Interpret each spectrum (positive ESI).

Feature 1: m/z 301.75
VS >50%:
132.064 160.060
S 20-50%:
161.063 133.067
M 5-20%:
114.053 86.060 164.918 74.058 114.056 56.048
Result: Likely inorganic or metal-containing ion. A better scan would help confirm this. (p = 0.78). Retention 102 s.

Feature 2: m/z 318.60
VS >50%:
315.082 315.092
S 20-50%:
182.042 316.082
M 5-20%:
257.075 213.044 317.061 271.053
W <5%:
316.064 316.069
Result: Likely inorganic or metal-containing ion. A better scan would help confirm this. (p = 0.78). Retention 102 s.

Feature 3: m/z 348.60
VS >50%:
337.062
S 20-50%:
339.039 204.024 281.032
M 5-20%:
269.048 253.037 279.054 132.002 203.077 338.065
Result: Likely inorganic or metal-containing ion. A better scan would help confirm this. (p = 0.78). Retention 102 s.

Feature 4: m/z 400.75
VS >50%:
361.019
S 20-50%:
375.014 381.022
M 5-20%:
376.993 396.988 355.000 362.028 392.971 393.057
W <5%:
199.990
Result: Likely inorganic or metal-containing ion. A better scan would help confirm this. (p = 0.78). Retention 102 s.

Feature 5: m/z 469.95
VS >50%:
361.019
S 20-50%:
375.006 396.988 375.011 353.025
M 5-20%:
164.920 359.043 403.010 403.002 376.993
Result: Likely inorganic or metal-containing ion. A better scan would help confirm this. (p = 0.78). Retention 102 s.

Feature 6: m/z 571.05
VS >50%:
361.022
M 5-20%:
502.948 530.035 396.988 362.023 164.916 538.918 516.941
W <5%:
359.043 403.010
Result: Likely inorganic or metal-containing ion. A better scan would help confirm this. (p = 0.78). Retention 102 s.

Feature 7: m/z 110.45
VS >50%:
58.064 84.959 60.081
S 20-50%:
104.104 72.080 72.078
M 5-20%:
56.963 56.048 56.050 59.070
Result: Likely inorganic or metal-containing ion. A better scan would help confirm this. (p = 0.78). Retention 103 s.

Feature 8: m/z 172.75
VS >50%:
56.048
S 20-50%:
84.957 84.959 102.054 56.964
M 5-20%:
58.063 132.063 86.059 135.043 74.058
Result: Likely inorganic or metal-containing ion. A better scan would help confirm this. (p = 0.78). Retention 103 s.

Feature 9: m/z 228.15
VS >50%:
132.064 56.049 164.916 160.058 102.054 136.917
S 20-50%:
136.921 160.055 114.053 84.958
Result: Likely inorganic or metal-containing ion. A better scan would help confirm this. (p = 0.78). Retention 103 s.

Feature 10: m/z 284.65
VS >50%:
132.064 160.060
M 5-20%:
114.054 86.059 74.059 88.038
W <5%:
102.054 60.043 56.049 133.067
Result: Likely inorganic or metal-containing ion. A better scan would help confirm this. (p = 0.78). Retention 103 s.

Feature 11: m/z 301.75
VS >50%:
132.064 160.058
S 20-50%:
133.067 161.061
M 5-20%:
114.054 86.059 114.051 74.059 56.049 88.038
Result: Likely inorganic or metal-containing ion. A better scan would help confirm this. (p = 0.78). Retention 103 s.

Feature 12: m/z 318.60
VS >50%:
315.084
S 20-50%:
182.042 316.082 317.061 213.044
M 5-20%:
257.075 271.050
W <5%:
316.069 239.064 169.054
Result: Likely inorganic or metal-containing ion. A better scan would help confirm this. (p = 0.78). Retention 103 s.

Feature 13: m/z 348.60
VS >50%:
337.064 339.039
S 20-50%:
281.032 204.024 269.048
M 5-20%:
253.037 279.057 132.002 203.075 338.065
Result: Likely inorganic or metal-containing ion. A better scan would help confirm this. (p = 0.78). Retention 103 s.

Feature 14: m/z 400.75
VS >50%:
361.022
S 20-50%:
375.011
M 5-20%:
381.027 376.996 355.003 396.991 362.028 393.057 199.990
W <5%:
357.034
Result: Likely inorganic or metal-containing ion. A better scan would help confirm this. (p = 0.78). Retention 103 s.

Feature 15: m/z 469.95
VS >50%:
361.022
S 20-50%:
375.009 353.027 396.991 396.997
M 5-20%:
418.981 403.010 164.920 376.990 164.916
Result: Likely inorganic or metal-containing ion. A better scan would help confirm this. (p = 0.78). Retention 103 s.

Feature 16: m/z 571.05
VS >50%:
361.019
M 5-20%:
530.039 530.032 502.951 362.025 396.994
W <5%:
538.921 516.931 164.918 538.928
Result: Likely inorganic or metal-containing ion. A better scan would help confirm this. (p = 0.78). Retention 103 s.

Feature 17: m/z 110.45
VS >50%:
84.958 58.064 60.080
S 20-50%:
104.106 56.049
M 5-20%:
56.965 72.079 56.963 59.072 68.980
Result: Likely inorganic or metal-containing ion. A better scan would help confirm this. (p = 0.78). Retention 103 s.

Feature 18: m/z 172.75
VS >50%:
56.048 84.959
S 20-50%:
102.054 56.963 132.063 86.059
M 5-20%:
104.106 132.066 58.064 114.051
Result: Likely inorganic or metal-containing ion. A better scan would help confirm this. (p = 0.78). Retention 103 s.

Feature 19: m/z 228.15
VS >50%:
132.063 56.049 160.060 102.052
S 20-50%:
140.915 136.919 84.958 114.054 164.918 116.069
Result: Likely inorganic or metal-containing ion. A better scan would help confirm this. (p = 0.78). Retention 103 s.

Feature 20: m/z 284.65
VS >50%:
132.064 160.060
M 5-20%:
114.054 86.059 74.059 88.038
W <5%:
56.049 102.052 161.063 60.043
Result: Likely inorganic or metal-containing ion. A better scan would help confirm this. (p = 0.78). Retention 103 s.

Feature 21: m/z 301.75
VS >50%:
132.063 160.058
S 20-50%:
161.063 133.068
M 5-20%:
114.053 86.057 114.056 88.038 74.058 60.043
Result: Likely inorganic or metal-containing ion. A better scan would help confirm this. (p = 0.78). Retention 103 s.

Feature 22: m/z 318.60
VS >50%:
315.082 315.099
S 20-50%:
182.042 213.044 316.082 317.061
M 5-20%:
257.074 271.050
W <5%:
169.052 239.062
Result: Likely inorganic or metal-containing ion. A better scan would help confirm this. (p = 0.78). Retention 104 s.

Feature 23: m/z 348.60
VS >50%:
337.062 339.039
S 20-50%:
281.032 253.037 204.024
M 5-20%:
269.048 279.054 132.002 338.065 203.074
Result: Likely inorganic or metal-containing ion. A better scan would help confirm this. (p = 0.78). Retention 104 s.

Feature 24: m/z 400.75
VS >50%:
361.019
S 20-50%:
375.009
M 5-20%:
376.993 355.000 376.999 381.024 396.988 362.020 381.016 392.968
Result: Likely inorganic or metal-containing ion. A better scan would help confirm this. (p = 0.78). Retention 104 s.

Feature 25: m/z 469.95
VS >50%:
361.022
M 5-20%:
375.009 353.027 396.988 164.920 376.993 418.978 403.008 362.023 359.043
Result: Likely inorganic or metal-containing ion. A better scan would help confirm this. (p = 0.78). Retention 104 s.

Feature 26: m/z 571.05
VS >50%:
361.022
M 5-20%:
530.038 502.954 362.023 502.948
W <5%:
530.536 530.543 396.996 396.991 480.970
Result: Likely inorganic or metal-containing ion. A better scan would help confirm this. (p = 0.78). Retention 104 s.

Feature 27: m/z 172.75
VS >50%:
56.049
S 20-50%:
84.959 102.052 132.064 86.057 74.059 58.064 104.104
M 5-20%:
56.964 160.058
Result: Likely inorganic or metal-containing ion. A better scan would help confirm this. (p = 0.78). Retention 104 s.

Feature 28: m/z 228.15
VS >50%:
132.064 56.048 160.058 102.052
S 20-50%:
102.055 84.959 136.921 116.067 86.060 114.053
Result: Likely inorganic or metal-containing ion. A better scan would help confirm this. (p = 0.78). Retention 104 s.

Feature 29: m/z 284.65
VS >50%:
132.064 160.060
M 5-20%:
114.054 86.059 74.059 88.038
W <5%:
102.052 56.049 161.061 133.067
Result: Likely inorganic or metal-containing ion. A better scan would help confirm this. (p = 0.78). Retention 104 s.

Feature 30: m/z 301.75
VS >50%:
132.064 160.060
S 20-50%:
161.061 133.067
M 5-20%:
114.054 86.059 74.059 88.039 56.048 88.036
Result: Likely inorganic or metal-containing ion. A better scan would help confirm this. (p = 0.78). Retention 104 s.

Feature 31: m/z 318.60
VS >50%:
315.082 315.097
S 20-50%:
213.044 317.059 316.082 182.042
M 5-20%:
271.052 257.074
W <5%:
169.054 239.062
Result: Likely inorganic or metal-containing ion. A better scan would help confirm this. (p = 0.78). Retention 104 s.

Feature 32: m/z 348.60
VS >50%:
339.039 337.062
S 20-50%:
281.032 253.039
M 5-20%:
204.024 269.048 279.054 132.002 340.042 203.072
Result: Likely inorganic or metal-containing ion. A better scan would help confirm this. (p = 0.78). Retention 104 s.

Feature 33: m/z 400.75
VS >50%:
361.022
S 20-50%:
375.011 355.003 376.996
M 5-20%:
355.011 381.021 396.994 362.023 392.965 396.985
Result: Likely inorganic or metal-containing ion. A better scan would help confirm this. (p = 0.78). Retention 104 s.

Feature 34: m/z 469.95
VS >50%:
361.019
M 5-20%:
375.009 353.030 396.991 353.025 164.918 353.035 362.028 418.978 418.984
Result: Likely inorganic or metal-containing ion. A better scan would help confirm this. (p = 0.78). Retention 104 s.

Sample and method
Source given for the study: Water
Method: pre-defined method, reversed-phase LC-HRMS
Material: river water passive sampler extract
Accession: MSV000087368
